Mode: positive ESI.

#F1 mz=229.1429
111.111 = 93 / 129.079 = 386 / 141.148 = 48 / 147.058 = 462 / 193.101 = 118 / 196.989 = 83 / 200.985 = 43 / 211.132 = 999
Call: Likely formula C12H20O4 ([M+H]+, ion C12H21O4+). RT = 571 s.
Peaks: 211.132: C12H19O3+

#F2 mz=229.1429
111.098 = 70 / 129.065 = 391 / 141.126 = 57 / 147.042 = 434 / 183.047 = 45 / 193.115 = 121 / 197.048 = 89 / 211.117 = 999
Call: Ion formula probably C12H21O4+. A better scan would help confirm this. Much of the strong signal is not assigned to this ion. RT = 567 s

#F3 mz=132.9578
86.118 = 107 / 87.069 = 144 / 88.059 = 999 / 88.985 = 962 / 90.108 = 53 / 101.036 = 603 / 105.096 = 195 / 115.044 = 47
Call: Likely inorganic or metal-containing ion. A better scan would help confirm this. RT = 575 s

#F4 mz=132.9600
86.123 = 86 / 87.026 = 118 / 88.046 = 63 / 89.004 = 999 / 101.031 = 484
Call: Likely inorganic or metal-containing ion. A better scan would help confirm this. RT = 568 s

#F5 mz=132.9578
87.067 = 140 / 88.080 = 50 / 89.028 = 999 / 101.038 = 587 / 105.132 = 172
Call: Likely inorganic or metal-containing ion. A better scan would help confirm this. RT = 571 s

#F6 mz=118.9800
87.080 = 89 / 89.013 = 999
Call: Likely inorganic or metal-containing ion. A better scan would help confirm this. RT = 574 s

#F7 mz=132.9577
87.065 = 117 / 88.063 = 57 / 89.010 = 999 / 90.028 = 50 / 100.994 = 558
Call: Likely inorganic or metal-containing ion. A better scan would help confirm this. RT = 570 s

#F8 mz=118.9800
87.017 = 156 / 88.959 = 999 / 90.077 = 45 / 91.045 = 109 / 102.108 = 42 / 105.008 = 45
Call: Likely inorganic or metal-containing ion. A better scan would help confirm this. RT = 570 s

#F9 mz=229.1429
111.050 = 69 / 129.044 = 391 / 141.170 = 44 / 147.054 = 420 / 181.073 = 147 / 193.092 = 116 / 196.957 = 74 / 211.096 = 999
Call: The ion is C12H21O4+. A better scan would help confirm this. Much of the strong signal is not assigned to this ion. RT = 574 s

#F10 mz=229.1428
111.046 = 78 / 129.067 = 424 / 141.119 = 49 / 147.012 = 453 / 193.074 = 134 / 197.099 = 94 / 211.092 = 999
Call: Ion formula probably C12H21O4+. A better scan would help confirm this. Much of the strong signal is not assigned to this ion. RT = 572 s

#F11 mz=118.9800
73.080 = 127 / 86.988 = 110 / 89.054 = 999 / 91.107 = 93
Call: Likely inorganic or metal-containing ion. A better scan would help confirm this. RT = 573 s

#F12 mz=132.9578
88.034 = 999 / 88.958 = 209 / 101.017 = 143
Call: Likely inorganic or metal-containing ion. A better scan would help confirm this. RT = 577 s

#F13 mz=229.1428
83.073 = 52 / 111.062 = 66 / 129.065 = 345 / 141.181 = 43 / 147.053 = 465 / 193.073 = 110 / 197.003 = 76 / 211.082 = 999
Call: The ion is C12H21O4+. A better scan would help confirm this. Much of the strong signal is not assigned to this ion. RT = 569 s

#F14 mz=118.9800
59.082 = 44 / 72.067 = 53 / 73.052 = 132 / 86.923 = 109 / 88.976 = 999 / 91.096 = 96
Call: Likely inorganic or metal-containing ion. A better scan would help confirm this. RT = 576 s

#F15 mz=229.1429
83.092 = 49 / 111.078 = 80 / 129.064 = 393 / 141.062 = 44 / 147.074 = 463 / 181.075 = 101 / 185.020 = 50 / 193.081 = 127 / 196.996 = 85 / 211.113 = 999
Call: Ion formula probably C12H21O4+. A better scan would help confirm this. Much of the strong signal is not assigned to this ion. RT = 577 s

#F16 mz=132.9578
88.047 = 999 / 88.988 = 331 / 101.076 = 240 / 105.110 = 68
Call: Likely inorganic or metal-containing ion. A better scan would help confirm this. RT = 576 s

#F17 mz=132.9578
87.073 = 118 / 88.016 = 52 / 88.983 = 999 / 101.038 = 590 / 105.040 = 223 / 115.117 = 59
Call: Likely inorganic or metal-containing ion. A better scan would help confirm this. RT = 573 s

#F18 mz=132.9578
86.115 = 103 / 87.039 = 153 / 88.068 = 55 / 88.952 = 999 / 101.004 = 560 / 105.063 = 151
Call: Likely inorganic or metal-containing ion. A better scan would help confirm this. RT = 572 s

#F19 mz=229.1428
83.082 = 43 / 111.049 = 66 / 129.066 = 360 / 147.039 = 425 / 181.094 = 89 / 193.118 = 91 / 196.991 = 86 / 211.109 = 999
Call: Ion formula probably C12H21O4+. A better scan would help confirm this. Much of the strong signal is not assigned to this ion. RT = 573 s

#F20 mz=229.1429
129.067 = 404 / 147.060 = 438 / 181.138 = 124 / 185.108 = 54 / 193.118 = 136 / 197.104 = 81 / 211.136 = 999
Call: Ion formula probably C12H21O4+. A better scan would help confirm this. RT = 576 s

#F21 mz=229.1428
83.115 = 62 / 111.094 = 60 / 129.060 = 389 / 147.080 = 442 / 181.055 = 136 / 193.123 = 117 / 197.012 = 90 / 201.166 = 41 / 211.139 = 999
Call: The ion is C12H21O4+. A better scan would help confirm this. Much of the strong signal is not assigned to this ion. RT = 575 s

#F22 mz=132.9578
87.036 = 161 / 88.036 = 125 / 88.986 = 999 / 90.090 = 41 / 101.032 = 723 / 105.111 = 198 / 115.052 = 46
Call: Likely inorganic or metal-containing ion. A better scan would help confirm this. RT = 574 s

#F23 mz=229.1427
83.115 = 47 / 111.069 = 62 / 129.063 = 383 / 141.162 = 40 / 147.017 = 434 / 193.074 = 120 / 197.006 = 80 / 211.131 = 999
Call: Ion formula probably C12H21O4+. A better scan would help confirm this. RT = 570 s.
Peaks: 211.131: C12H19O3+; 141.162: C10H21+

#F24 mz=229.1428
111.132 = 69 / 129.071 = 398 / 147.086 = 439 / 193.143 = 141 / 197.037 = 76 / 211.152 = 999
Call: Ion formula probably C12H21O4+. A better scan would help confirm this. Much of the strong signal is not assigned to this ion. RT = 568 s

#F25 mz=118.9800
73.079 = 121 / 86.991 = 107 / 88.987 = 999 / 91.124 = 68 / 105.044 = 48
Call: Likely inorganic or metal-containing ion. A better scan would help confirm this. RT = 571 s

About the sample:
Species: Homo sapiens
MS platform: LTQ Orbitrap Velos (Thermo Scientific)
Study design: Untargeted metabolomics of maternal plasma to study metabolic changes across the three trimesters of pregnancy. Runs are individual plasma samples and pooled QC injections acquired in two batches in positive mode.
Run details: material: maternal plasma
Project: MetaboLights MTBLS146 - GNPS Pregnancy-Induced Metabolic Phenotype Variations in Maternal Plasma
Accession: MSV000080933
